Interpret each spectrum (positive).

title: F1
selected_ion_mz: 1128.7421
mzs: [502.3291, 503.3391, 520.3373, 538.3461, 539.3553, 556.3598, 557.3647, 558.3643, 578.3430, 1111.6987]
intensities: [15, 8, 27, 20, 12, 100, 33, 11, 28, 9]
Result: Ion formula probably C66H102N3O12+. This ion alone may not settle the call. Some main peaks are unassigned, so the spectrum may be mixed. Eluted at 5.7 min.

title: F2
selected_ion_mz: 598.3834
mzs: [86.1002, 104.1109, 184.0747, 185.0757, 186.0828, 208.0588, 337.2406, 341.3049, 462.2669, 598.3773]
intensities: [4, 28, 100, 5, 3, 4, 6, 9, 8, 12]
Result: Composition C32H57NO7P+; not identified further. A better scan would help confirm this. Eluted at 7.0 min.

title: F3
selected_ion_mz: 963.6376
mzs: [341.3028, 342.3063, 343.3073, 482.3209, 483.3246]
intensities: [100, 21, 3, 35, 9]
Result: Ion formula probably C46H97N2O14P2+. Eluted at 7.0 min.

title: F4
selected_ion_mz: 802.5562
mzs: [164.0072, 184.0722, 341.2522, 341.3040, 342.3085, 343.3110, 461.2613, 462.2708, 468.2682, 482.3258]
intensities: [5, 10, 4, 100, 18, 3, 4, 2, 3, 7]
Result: Ion formula probably C43H81NO10P+. Eluted at 7.1 min.

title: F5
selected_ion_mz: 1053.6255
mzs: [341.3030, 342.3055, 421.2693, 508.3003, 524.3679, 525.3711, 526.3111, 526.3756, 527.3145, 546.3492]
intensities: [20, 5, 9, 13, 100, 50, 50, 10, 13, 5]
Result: Ion formula probably C48H97N2O18P2+. What was isolated is the M+2 isotope of that ion. Eluted at 7.3 min.

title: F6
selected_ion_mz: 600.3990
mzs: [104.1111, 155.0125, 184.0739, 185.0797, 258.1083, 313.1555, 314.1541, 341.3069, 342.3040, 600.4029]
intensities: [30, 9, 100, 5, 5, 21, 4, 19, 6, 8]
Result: Tentatively the lipid LPC 24:4 (C32H58NO7P, [M+H]+). Estimated probability 0.60. Eluted at 7.4 min.
Peaks:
m/z 184.0739 C5H15NO4P+
m/z 313.1555 C16H26O4P+
m/z 341.3069 C21H41O3+
m/z 600.4029 C32H59NO7P+ (precursor)

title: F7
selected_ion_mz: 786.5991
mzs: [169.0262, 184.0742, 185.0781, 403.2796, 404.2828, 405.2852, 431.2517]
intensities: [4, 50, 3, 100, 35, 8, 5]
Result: Composition C44H85NO8P+; not identified further. Eluted at 8.1 min.

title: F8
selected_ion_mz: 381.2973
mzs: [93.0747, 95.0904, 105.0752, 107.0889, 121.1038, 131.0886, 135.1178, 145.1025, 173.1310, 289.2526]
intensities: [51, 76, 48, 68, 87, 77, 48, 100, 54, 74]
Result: Ion formula probably C23H41O4+. A better scan would help confirm this. Some main peaks are unassigned, so the spectrum may be mixed. Eluted at 8.1 min.

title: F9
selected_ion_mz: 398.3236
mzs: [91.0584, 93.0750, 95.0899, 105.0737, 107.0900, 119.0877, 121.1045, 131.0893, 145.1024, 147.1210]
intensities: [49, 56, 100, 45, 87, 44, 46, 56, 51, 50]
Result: Composition C23H44NO4+; not identified further. Some main peaks are unassigned, so the spectrum may be mixed. Eluted at 8.1 min.

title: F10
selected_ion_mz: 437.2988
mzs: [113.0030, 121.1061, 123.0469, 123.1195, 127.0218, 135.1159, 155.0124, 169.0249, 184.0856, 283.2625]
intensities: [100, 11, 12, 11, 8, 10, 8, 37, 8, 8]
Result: Fragments with one fitting formula: 169.0249 C6H5N2O4+. Formula: undetermined. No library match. Eluted at 8.1 min.

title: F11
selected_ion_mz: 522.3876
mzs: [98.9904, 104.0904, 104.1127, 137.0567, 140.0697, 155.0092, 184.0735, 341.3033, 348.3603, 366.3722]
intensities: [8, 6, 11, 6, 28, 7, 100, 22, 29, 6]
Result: Likely formula C27H56NO6P ([M+H]+, ion C27H57NO6P+). Estimated probability 0.76. Eluted at 8.2 min.
Ranked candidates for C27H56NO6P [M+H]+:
10% CCCCCCCCCCCCCCCCCCC(COP(=O)([O-])OCC[N+](C)(C)C)OC(C)=O
90% not listed
Peaks:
m/z 184.0735 C5H15NO4P+
m/z 366.3722 C24H48NO+

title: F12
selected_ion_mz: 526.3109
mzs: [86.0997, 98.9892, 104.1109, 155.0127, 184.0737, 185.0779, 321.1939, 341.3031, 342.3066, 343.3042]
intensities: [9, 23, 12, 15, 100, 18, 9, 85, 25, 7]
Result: Composition C24H49NO9P+; not identified further. A better scan would help confirm this. Eluted at 8.4 min.

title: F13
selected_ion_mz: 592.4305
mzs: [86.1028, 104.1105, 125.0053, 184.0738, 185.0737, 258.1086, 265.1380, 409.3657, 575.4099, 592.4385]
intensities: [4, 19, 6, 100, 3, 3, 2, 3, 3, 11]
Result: Likely formula C31H62NO7P ([M+H]+, ion C31H63NO7P+). Estimated probability 0.96. Eluted at 8.4 min.
Peaks:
m/z 184.0738 C5H15NO4P+
m/z 592.4385 C31H63NO7P+ (precursor)

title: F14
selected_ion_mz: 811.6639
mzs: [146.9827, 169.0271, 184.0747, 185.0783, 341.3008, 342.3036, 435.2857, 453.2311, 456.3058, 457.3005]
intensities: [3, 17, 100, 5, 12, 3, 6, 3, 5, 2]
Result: Composition C47H92N2O6P+; not identified further. Eluted at 8.5 min.

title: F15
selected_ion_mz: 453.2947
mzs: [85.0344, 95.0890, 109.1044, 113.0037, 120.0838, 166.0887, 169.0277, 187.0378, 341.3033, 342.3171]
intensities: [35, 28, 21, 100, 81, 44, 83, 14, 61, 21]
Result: Ion formula probably C22H46O7P+. Some main peaks are unassigned, so the spectrum may be mixed. Eluted at 8.5 min.

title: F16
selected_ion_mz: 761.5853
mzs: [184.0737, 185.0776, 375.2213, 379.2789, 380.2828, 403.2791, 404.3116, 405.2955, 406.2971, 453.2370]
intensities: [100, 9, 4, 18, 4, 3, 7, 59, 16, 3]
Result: Probably PC 34:1, C42H82NO8P, as [M+H]+. What was isolated is the M+1 isotope of that ion. Estimated probability 0.77. Eluted at 8.6 min.

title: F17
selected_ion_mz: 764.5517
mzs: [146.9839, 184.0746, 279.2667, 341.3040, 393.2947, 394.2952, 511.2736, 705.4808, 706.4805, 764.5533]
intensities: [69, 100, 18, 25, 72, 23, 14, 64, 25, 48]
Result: Ion formula probably C44H79NO7P+. A better scan would help confirm this. Eluted at 8.7 min.

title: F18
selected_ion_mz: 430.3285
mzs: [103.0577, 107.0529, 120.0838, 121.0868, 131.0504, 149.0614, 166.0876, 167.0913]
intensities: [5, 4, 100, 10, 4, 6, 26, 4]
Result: Composition C27H44NO3+; not identified further. A better scan would help confirm this. Some main peaks are unassigned, so the spectrum may be mixed. Eluted at 8.8 min.

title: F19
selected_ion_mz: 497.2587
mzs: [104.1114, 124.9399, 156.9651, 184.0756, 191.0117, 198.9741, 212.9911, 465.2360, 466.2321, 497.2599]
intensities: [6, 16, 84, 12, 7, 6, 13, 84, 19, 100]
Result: Losses from the precursor: CH4O to 465.2360. Formula: undetermined. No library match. Eluted at 8.8 min.

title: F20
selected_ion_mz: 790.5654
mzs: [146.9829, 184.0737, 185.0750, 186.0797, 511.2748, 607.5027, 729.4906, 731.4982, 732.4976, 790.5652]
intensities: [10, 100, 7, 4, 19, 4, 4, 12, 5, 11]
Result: Ion formula probably C44H82NNaO7P+. This ion alone may not settle the call. Estimated probability 0.65. Eluted at 8.9 min.
Peaks:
m/z 146.9829 C2H5NaO4P+
m/z 731.4982 C41H73NaO7P+ (loss of C3H9N)
m/z 732.4976 C40H72NNaO7P+ (loss of C4H10)
m/z 790.5652 C44H82NNaO7P+ (precursor)

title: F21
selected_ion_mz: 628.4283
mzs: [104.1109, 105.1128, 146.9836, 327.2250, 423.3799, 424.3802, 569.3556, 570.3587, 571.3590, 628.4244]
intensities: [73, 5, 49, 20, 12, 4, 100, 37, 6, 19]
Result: Ion formula probably C32H64NNaO7P+. A better scan would help confirm this. Eluted at 8.9 min.

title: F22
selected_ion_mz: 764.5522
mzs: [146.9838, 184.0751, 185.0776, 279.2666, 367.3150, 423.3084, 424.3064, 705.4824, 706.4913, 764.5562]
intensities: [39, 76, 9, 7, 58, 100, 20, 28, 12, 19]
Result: Ion formula probably C44H79NO7P+. A better scan would help confirm this. Eluted at 9.4 min.

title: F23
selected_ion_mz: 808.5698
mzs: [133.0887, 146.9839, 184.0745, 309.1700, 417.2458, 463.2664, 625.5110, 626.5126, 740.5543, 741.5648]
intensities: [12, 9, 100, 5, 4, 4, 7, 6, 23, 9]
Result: Ion formula probably C46H81NO8P+. What was isolated is the M+2 isotope of that ion. Estimated probability 0.63. Eluted at 10.0 min.

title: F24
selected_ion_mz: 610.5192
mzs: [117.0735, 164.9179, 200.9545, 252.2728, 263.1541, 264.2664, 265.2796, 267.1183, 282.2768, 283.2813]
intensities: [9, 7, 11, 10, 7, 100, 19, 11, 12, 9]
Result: Ion formula probably C40H68NO3+. A better scan would help confirm this. Eluted at 10.6 min.

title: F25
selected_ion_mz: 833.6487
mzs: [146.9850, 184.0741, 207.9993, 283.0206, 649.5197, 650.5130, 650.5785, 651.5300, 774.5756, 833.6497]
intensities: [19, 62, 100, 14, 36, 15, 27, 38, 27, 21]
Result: Ion formula probably C49H90N2O6P+. Eluted at 13.2 min.

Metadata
Source: Mus musculus
Instrument: maXis 4G
Study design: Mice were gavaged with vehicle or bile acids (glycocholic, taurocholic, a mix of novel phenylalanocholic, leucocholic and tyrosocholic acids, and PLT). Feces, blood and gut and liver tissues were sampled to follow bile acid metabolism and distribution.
Material: ileum
Treatment: taurocholic acid gavage
Extract: methanol-water (7:3)
Dataset: Bile acids gavage experiment
Tags: bile acids, mice
